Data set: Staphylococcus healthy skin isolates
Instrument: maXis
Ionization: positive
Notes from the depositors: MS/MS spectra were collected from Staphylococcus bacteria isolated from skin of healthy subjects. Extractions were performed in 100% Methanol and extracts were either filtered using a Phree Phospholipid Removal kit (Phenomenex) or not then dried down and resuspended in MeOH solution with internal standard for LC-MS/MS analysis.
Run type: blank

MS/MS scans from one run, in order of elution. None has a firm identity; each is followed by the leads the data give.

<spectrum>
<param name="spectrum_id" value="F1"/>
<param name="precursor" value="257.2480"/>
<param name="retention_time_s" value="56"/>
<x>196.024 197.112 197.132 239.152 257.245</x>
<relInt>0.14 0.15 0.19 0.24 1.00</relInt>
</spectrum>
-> Best ion formula, uncertain: C16H33O2+.

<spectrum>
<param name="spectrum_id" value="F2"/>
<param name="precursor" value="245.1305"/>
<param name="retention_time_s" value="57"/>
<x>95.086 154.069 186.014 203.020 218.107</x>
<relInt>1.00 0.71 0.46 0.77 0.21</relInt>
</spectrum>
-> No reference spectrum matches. No formula scored well. Mass differences fit C3H9NO2 to 154.069. Fragments with one fitting formula: 95.086 C7H11+.

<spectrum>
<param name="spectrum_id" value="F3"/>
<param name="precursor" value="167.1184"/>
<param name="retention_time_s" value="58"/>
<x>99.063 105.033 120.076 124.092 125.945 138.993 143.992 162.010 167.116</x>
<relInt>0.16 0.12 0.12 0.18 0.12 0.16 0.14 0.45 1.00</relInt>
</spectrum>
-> Best ion formula, uncertain: C9H15N2O+. This scan alone may not settle the call.
